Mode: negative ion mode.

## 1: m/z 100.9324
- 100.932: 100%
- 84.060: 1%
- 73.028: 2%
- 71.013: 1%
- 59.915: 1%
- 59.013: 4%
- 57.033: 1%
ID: No confident formula. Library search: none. Retention time: 78 s. Energy setting: 30.

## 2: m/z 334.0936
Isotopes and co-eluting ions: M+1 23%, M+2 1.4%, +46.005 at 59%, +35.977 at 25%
- 274.074: 7%
- 254.084: 2%
- 216.901: 6%
- 175.024: 100% "C6H7O6-"
- 160.842: 8%
- 157.014: 6% "C6H5O5-"
- 146.060: 6% "C9H8NO-"
- 115.003: 76% "C4H3O4-"
- 113.995: 7%
- 99.008: 3%
- 87.008: 8% "C3H3O3-"
- 85.028: 3%
- 83.012: 3%
- 71.013: 10% "C3H3O2-"
- 59.013: 4%
ID: C16H16NO7-; most likely C16H17NO7 as [M-H]-. No structure assigned. A better scan would help confirm this. (p = 0.86). Retention time: 78 s. Energy setting: 30.
Possible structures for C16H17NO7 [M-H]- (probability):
  5% COc1cccc2[nH]cc(CC3(O)C(=O)OC4C(O)COC43O)c12
  5% COn1cc(CC2(O)C(=O)OC3C(O)COC32O)c2ccccc21
  90% something else

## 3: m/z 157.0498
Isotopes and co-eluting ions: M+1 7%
- 157.050: 16% "precursor"
- 139.003: 2%
- 127.002: 2%
- 113.060: 100% "C6H9O2- loss of CO2"
- 83.013: 8% "C4H3O2- loss of C3H6O2"
ID: Tentative composition C7H9O4-. This ion alone may not settle the call. (p = 0.84). Retention time: 79 s. Energy setting: 30.

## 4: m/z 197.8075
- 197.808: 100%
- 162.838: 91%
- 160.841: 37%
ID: Likely inorganic or metal-containing ion. A better scan would help confirm this. (p = 0.78). Retention time: 79 s. Energy setting: 30.

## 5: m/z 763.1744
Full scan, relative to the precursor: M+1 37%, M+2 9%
- 381.083: 75%
- 363.073: 100% "C10H19O14-"
- 351.072: 19%
- 337.093: 9%
- 321.062: 46%
- 319.083: 9%
- 281.067: 80% "C13H13O7-"
- 277.072: 16%
- 263.093: 26%
- 248.069: 6%
- 237.076: 9% "C12H13O5-"
- 207.066: 13% "C11H11O4-"
- 205.050: 7% "C11H9O4-"
- 175.024: 27% "C6H7O6-"
- 157.013: 76% "C6H5O5-"
- 139.003: 19%
- 115.003: 8% "C4H3O4-"
- 83.013: 7% "C4H3O2-"
ID: Tentative composition C34H35O20-. (p = 0.75). Retention time: 81 s. Energy setting: 30.

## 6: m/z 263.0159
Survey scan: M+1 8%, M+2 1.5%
- 214.217: 3%
- 200.020: 4%
- 173.009: 21% "C6H5O6- loss of CH2N2O3"
- 142.998: 2%
- 117.018: 27% "C4H5O4-"
- 115.003: 3%
- 112.987: 3%
- 99.008: 14% "C4H3O3-"
- 72.992: 28% "C2HO3-"
- 61.987: 100%
ID: Tentative composition C7H7N2O9-. (p = 0.70). Retention time: 82 s. Energy setting: 30.

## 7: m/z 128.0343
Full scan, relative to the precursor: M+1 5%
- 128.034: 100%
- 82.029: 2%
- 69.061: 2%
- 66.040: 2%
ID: Tentative composition C5H6NO3-. Retention time: 84 s. Energy setting: 30.

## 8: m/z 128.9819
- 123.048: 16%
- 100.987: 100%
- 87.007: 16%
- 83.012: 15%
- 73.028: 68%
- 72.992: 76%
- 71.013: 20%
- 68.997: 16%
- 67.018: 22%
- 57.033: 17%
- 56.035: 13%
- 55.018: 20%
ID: Ion formula C4HO5-; adduct and structure open. The spectrum may be mixed. Retention time: 85 s. Energy setting: 30.

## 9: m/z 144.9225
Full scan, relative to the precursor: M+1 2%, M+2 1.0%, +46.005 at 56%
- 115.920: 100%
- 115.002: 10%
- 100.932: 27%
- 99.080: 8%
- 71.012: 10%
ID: Likely inorganic or metal-containing ion. (p = 0.80). Retention time: 87 s. Energy setting: 30.

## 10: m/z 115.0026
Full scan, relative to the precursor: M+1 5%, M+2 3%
- 115.003: 8% "precursor"
- 87.007: 8% "C3H3O3- loss of CO"
- 71.013: 100% "C3H3O2- loss of CO2"
ID: [M-H]- of C4H4O4; best candidate, uncertain: Fumaric acid, O=C(O)C=CC(=O)O. A better scan would help confirm this. (p = 0.62). Retention time: 89 s. Energy setting: 30.
Possible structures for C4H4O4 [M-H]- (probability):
  62% Fumaric acid, O=C(O)C=CC(=O)O
  38% something else

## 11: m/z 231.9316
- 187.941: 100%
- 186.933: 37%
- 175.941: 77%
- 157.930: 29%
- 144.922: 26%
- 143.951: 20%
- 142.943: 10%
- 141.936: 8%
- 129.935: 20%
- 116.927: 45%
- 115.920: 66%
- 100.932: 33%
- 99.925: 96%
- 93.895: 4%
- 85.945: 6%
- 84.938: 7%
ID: Likely inorganic or metal-containing ion. (p = 0.80). Retention time: 89 s. Energy setting: 30.

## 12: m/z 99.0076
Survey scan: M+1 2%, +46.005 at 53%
- 99.008: 49% "precursor"
- 87.895: 12%
- 71.013: 100% "C3H3O2- loss of CO"
ID: Ion formula C4H3O3-; adduct and structure open. A better scan would help confirm this. (p = 0.98). Retention time: 89 s. Energy setting: 30.

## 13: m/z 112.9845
- 112.985: 9% "precursor"
- 85.028: 13%
- 68.994: 100% "CF3- loss of CO2"
ID: [M-H]- of C2HF3O2, probably Trifluoroacetic acid, O=C(O)C(F)(F)F. (p = 0.82) The spectrum may be mixed. Retention time: 89 s. Energy setting: 30.
Possible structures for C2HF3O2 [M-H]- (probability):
  82% Trifluoroacetic acid, O=C(O)C(F)(F)F
  18% something else

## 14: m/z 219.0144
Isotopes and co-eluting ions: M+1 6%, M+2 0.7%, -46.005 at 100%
- 204.055: 65%
- 161.047: 100%
- 160.842: 14%
- 160.040: 38%
- 129.018: 77% "C5H5O4- loss of C2H2O4"
- 111.008: 49% "C5H3O3-"
- 99.008: 99% "C4H3O3-"
- 85.028: 26% "C4H5O2-"
- 83.013: 12% "C4H3O2-"
- 73.029: 11% "C3H5O2-"
- 71.893: 6%
- 71.013: 46% "C3H3O2-"
- 67.017: 7% "C4H3O-"
- 57.033: 51% "C3H5O-"
ID: Ion formula C7H7O8-; adduct and structure open. (p = 0.98). Retention time: 90 s. Energy setting: 30.

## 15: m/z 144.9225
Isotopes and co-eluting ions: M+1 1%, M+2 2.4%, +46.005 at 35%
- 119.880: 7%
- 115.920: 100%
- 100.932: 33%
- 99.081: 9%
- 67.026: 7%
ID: Likely inorganic or metal-containing ion. (p = 0.80). Retention time: 91 s. Energy setting: 30.

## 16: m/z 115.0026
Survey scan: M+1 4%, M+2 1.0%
- 115.003: 7% "precursor"
- 71.013: 100% "C3H3O2- loss of CO2"
ID: C4H3O4-; most likely C4H4O4 as [M-H]-. No structure assigned. (p = 0.87). Retention time: 92 s. Energy setting: 30.
Possible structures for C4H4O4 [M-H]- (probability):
  38% Fumaric acid, O=C(O)C=CC(=O)O
  4% 3-hydroxy-4-oxobut-2-enoic acid, O=CC(O)=CC(=O)O
  3% 2-methyl-3-oxooxirane-2-carboxylic acid, CC1(C(=O)O)OC1=O
  55% something else

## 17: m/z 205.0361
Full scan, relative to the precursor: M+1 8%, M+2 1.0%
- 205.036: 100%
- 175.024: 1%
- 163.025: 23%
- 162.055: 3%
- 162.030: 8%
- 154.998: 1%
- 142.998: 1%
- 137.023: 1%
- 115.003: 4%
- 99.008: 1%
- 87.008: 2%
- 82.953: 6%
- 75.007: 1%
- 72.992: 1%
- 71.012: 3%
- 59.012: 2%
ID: Mass differences fit C2H2O to 163.025, HNCO to 162.030. Tentative formulas, best first: C8H5N4O3- 0.72. Top candidate: [M-H]- of C8H6N4O3. If C8H5N4O3-: main product ions: 162.030 C7H4N3O2-, 99.008 C4H3O3-. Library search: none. Retention time: 92 s. Energy setting: 30.

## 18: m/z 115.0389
- 71.013: 100% "C3H3O2- loss of C2H4O"
ID: Tentative composition C5H7O3-. (p = 0.55) The spectrum may be mixed. Retention time: 93 s. Energy setting: 30.
Possible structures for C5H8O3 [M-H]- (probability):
  27% 2-Oxopentanoic acid, CCCC(=O)C(=O)O
  73% something else

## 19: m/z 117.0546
- 117.055: 23% "precursor"
- 99.925: 100%
- 99.044: 7% "C5H7O2- loss of H2O"
- 73.028: 27% "C3H5O2- loss of C2H4O"
- 71.049: 67% "C4H7O- loss of CH2O2"
- 59.013: 25% "C2H3O2- loss of C3H6O"
- 57.033: 6% "C3H5O- loss of C2H4O2"
ID: Ion formula C5H9O3-; adduct and structure open. (p = 0.99) The spectrum may be mixed. Retention time: 93 s. Energy setting: 30.

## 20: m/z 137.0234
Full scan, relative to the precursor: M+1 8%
- 137.023: 31% "precursor"
- 93.033: 100% "C6H5O- loss of CO2"
ID: C7H5O3-; most likely C7H6O3 as [M-H]-. No structure assigned. A better scan would help confirm this. (p = 0.76). Retention time: 94 s. Energy setting: 30.
Possible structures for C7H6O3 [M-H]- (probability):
  23% Salicylic acid, O=C(O)c1ccccc1O
  12% 4-Hydroxybenzoic acid, O=C(O)c1ccc(O)cc1
  7% O=C(O)C1=CC(=CO)C=C1
  7% 3-hydroxybenzoic acid, O=C(O)c1cccc(O)c1
  51% something else

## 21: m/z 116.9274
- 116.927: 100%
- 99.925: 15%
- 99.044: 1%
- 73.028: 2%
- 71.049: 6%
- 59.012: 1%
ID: No confident formula. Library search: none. The spectrum may be mixed. Retention time: 94 s. Energy setting: 30.

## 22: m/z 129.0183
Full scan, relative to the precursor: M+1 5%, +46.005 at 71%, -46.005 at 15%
- 129.018: 100% "precursor"
- 85.028: 37% "C4H5O2- loss of CO2"
- 67.018: 37% "C4H3O- loss of CH2O3"
ID: Ion formula C5H5O4-; adduct and structure open. A better scan would help confirm this. (p = 0.94). Retention time: 95 s. Energy setting: 30.

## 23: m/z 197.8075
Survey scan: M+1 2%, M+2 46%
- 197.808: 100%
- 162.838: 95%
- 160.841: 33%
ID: Likely inorganic or metal-containing ion. A better scan would help confirm this. (p = 0.78). Retention time: 95 s. Energy setting: 30.

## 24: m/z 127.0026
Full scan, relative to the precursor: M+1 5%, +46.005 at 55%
- 127.003: 100% "precursor"
- 83.013: 63% "C4H3O2- loss of CO2"
- 55.018: 28% "C3H3O- loss of C2O3"
- 52.006: 12%
ID: C5H3O4-; most likely C5H4O4 as [M-H]-. No structure assigned. (p = 0.81). Retention time: 96 s. Energy setting: 30.
Possible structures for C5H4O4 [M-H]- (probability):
  12% 5-oxo-2H-furan-3-carboxylic acid, O=C1C=C(C(=O)O)CO1
  88% something else

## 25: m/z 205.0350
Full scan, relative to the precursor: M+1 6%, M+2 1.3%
- 205.036: 25%
- 175.024: 12% "C6H7O6- loss of CH2O"
- 160.909: 5%
- 154.998: 7%
- 145.013: 12% "C5H5O5- loss of C2H4O2"
- 142.998: 18% "C5H3O5- loss of C2H6O2"
- 129.018: 4%
- 127.003: 4%
- 115.003: 64% "C4H3O4- loss of C3H6O3"
- 111.008: 4% "C5H3O3- loss of C2H6O4"
- 99.008: 23% "C4H3O3-"
- 87.008: 17% "C3H3O3-"
- 83.012: 5% "C4H3O2-"
- 82.953: 100%
- 75.007: 21% "C2H3O3-"
- 72.992: 25% "C2HO3-"
- 71.013: 37% "C3H3O2-"
- 59.013: 39% "C2H3O2-"
ID: Ion formula C7H9O7-; adduct and structure open. (p = 1.00). Retention time: 96 s. Energy setting: 30.

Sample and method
Species: Arabidopsis thaliana
Mass spectrometer: Thermo Q Exactive HF hybrid Orbitrap
Material: plant tissue
Method: HILIC amide, negative mode
Data set: Arabidopsis Nit1 knockout metabolomics
Repository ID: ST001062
